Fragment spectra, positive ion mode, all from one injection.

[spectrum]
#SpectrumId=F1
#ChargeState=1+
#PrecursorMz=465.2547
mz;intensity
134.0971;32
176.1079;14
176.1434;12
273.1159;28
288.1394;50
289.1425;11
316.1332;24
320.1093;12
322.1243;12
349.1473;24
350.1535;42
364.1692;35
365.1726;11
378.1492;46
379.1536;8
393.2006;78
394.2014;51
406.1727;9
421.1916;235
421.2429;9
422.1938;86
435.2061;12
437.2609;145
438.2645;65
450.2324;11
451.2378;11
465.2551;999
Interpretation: Precursor loses CO to 437.2609. Low-mass fragments fit 134.0971 C9H12N+. Retention 20.4 min.

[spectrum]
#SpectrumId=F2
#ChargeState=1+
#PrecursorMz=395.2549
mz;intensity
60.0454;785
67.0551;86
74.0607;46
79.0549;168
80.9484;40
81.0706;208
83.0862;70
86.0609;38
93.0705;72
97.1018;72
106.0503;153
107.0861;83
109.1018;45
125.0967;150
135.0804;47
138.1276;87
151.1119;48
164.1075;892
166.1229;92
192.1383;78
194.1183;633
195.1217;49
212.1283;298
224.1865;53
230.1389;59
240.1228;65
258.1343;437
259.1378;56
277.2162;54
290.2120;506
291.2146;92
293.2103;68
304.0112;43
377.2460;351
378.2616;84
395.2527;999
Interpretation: Precursor loses H2O to 377.2460. Low-mass fragments fit 164.1075 C10H14NO+, 125.0967 C8H13O+, 109.1018 C8H13+, 107.0861 C8H11+, 106.0503 C3H8NO3+, 97.1018 C7H13+, 93.0705 C7H9+, 83.0862 C6H11+, 81.0706 C6H9+, 79.0549 C6H7+, 74.0607 C3H8NO+, 67.0551 C5H7+. Retention 20.5 min.

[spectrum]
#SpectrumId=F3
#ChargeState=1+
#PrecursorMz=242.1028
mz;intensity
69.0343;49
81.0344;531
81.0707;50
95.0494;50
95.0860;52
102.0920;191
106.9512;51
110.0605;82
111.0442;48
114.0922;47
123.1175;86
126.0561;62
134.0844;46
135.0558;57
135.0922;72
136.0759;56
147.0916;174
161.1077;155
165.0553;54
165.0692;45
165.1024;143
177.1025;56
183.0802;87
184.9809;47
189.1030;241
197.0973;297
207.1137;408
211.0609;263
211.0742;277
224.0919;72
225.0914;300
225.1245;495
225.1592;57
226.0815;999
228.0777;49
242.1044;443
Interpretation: Precursor loses CH5N to 211.0609. Low-mass fragments fit 136.0759 C8H10NO+, 135.0922 C8H11N2+, 126.0561 C6H8NO2+, 110.0605 C6H8NO+, 102.0920 C5H12NO+, 95.0860 C7H11+, 95.0494 C6H7O+, 81.0344 C5H5O+. Retention 20.5 min.

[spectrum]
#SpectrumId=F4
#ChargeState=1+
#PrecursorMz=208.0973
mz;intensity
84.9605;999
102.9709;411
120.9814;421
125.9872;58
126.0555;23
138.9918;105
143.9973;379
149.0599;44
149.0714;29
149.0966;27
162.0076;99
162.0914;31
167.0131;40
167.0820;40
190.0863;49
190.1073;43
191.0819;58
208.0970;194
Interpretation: Tentative composition C11H14NO3+. This spectrum alone may not be enough to confirm it. Some main peaks are unassigned, so the spectrum may be mixed. Retention 20.5 min.

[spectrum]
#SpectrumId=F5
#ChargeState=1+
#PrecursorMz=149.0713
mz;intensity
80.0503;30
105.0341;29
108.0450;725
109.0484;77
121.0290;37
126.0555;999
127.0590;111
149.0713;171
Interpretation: Tentative composition C8H9N2O+. Some main peaks are unassigned, so the spectrum may be mixed. Retention 20.5 min.

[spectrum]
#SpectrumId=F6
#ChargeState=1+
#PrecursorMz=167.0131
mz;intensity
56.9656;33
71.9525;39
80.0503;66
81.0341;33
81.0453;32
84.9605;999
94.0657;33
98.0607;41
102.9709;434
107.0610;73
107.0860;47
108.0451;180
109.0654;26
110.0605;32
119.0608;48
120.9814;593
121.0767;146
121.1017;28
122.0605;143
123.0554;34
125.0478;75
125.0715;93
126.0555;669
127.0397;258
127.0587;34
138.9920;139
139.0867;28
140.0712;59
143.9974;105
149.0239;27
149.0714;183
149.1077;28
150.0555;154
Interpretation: Reads as calcium adduct ion (CaC5H7N2O2+). Confidence 0.65. Retention 20.5 min.

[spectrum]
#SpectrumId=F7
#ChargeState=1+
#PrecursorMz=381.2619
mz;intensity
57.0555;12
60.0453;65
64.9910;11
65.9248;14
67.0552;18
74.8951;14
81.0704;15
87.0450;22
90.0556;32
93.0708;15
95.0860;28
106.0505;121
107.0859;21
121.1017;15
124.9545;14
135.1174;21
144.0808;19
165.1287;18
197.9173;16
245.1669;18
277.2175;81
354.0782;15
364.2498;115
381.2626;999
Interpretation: Low-mass fragments fit 165.1287 C11H17O+, 135.1174 C10H15+, 121.1017 C9H13+, 107.0859 C8H11+, 106.0505 C3H8NO3+, 95.0860 C7H11+, 93.0708 C7H9+, 90.0556 C3H8NO2+, 87.0450 C4H7O2+, 81.0704 C6H9+. Retention 20.5 min.

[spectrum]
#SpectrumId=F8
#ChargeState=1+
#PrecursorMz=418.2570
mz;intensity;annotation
70.0661;35;C4H8N+
71.0862;77;C5H11+
79.0545;34;C6H7+
85.1017;43;C6H13+
88.0764;57;C4H10NO+
149.0235;153;C8H5O3+
307.7105;39;
373.1667;58;
374.2288;58;
400.2485;326;C22H35NNaO4+ (H2O lost)
401.2458;61;
418.2581;999;C22H37NNaO5+ (precursor)
Interpretation: C22H37NNaO5+; most likely C22H37NO5 as [M+Na]+. No structure assigned. Confidence 0.78. Retention 20.5 min.

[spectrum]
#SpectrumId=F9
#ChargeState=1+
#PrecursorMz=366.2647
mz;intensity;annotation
55.0551;48;C4H7+
60.0454;270;C2H6NO+
67.0551;350;C5H7+
69.0707;117;C5H9+
71.0863;131;C5H11+
79.0551;162;C6H7+
81.0342;47;C5H5O+
81.0707;314;C6H9+
83.0862;81;C6H11+
88.0400;107;C3H6NO2+
90.0557;999;C3H8NO2+
91.0547;158;C7H7+
93.0706;285;C7H9+
95.0863;246;C7H11+
99.0811;106;C6H11O+
105.0704;99;C8H9+
106.0506;716;C3H8NO3+
107.0862;189;C8H11+
109.1021;196;C8H13+
119.0862;103;C9H11+
121.1019;186;C9H13+
133.1013;112;C10H13+
135.1172;111;C10H15+
147.1171;40;C11H15+
149.1328;84;C11H17+
151.1123;107;C10H15O+
161.1328;112;C12H17+
175.1485;43;C13H19+
214.1443;155;C11H20NO3+
242.1396;92;C12H20NO4+
261.2218;103;C18H29O+
277.2173;319;C18H29O2+ (C3H7NO2 lost)
278.2195;74;
320.2593;194;C20H34NO2+ (CH2O2 lost)
348.2535;285;
366.2647;663;C21H36NO4+ (precursor)
Interpretation: C21H36NO4+; most likely C21H35NO4 as [M+H]+. No structure assigned. Class: Carboxylic acids and derivatives. Confidence 0.90. Retention 20.6 min.

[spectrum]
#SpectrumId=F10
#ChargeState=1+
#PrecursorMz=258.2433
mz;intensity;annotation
57.0707;113;C4H9+
58.0661;37;C3H8N+
67.0551;29;C5H7+
69.0708;29;C5H9+
71.0863;94;C5H11+
73.0293;576;C3H5O2+
79.0549;43;C6H7+
81.0706;48;C6H9+
91.0549;56;C7H7+
98.9850;47;
114.0919;27;C6H12NO+
117.0704;40;
119.0859;36;C9H11+
121.1018;32;C9H13+
131.0860;29;
133.1015;42;C10H13+
143.0862;36;
145.1018;127;
147.1164;36;
159.1174;104;
163.0865;43;
173.1327;39;
175.1484;31;
181.0975;47;
185.1324;28;
193.0983;26;
205.0975;57;
209.1373;24;
212.2378;395;C14H30N+ (CH2O2 lost)
213.2411;55;
223.1086;26;
223.1689;33;
241.0961;23;
241.1192;36;
241.1956;104;
258.2438;999;C15H32NO2+ (precursor)
Interpretation: C15H32NO2+; most likely C15H31NO2 as [M+H]+. No structure assigned. Confidence 0.77. Retention 20.6 min.

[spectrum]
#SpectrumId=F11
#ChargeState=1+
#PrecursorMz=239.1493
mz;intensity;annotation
55.0552;30;
57.0709;74;C4H9+
57.9508;25;
59.0208;21;
69.0705;33;
79.0548;30;
81.0342;58;C5H5O+
81.0705;41;C6H9+
83.0497;32;
83.0862;33;
85.0285;39;
89.0605;999;C4H9O2+ from *CCOCCO
90.0637;52;
95.0500;37;
95.0861;99;C7H11+
97.0291;39;
97.0654;40;C6H9O+
107.0705;42;C4H11O3+ from *OCCOCCO
109.1018;27;
123.0810;37;
123.1172;36;
126.0555;49;
133.0864;391;C6H13O3+ from *CCOCCOCCO
138.0559;34;
153.0648;25;
161.0712;58;
162.0555;29;
176.0719;33;
177.1125;28;
180.0658;38;
193.1011;40;
194.0807;29;
198.0753;30;
203.0822;33;
221.0945;83;
222.0764;49;
Interpretation: Likely pentaethylene glycol, OCCOCCOCCOCCOCCO (C10H22O6, [M+H]+). Confidence 0.75. Retention 20.6 min.
Candidates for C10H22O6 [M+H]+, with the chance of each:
- pentaethylene glycol, OCCOCCOCCOCCOCCO 0.75
- not listed 0.25

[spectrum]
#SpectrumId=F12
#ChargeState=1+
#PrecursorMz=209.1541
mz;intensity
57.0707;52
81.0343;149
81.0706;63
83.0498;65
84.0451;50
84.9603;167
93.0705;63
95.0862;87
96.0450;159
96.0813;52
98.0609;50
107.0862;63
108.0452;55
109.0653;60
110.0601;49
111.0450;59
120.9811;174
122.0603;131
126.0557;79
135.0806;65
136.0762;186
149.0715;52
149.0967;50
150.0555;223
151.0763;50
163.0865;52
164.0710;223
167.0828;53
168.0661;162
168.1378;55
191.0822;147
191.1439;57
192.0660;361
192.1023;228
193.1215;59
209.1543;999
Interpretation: Tentative composition C13H21O2+. Some main peaks are unassigned, so the spectrum may be mixed. Retention 20.6 min.

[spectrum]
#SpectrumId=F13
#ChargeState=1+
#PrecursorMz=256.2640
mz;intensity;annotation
57.0709;40;C4H9+
70.0661;48;C4H8N+
71.0862;23;C5H11+
81.0708;6;C6H9+
85.1018;7;C6H13+
88.0765;137;C4H10NO+
89.0799;7;
91.0548;7;
98.9847;16;
102.0921;5;
119.0861;5;
142.1233;8;C8H16NO+
145.1011;5;
239.1030;7;
256.2644;999;C16H34NO+ (precursor)
Interpretation: C16H34NO+; most likely C16H33NO as [M+H]+. No structure assigned. Class: Organonitrogen compounds. Confidence 0.80. Retention 20.6 min.
Candidates, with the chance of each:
- 4-Dodecylmorpholine, CCCCCCCCCCCCN1CCOCC1 as [M+H]+ 0.37
- Lauryldiethanolamine, CCCCCCCCCCCCN(CCO)CCO as [M+H-H2O]+ 0.13
- not listed 0.50

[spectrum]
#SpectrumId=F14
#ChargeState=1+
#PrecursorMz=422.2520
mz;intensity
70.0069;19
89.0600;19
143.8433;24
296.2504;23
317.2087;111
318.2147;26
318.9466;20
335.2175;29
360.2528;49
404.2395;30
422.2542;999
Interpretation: Tentative composition C19H32N7O4+. This scan alone may not settle the call. Retention 20.6 min.

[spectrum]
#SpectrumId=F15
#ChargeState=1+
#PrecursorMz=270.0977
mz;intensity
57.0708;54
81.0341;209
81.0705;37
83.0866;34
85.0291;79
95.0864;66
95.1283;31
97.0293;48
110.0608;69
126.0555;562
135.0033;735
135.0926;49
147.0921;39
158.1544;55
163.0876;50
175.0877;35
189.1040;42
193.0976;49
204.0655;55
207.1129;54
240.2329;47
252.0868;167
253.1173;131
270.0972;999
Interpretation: Tentative composition C12H16NO6+. This spectrum alone may not be enough to confirm it. Retention 20.6 min.

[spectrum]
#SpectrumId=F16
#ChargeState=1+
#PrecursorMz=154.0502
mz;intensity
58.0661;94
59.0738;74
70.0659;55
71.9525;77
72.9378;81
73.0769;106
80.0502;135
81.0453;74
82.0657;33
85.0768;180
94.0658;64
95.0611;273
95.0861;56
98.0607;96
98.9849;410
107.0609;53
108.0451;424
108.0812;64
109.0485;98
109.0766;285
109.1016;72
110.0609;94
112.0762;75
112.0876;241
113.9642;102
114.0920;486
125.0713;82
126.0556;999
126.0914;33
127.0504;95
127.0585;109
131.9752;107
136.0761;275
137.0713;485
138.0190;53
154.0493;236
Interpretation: C7H8NO3+; most likely C7H7NO3 as [M+H]+. No structure assigned. Some main peaks are unassigned, so the spectrum may be mixed. Retention 20.7 min.

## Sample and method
Source: Cyrtopodium glutiniferum
Instrument: Q Exactive Plus
Preparation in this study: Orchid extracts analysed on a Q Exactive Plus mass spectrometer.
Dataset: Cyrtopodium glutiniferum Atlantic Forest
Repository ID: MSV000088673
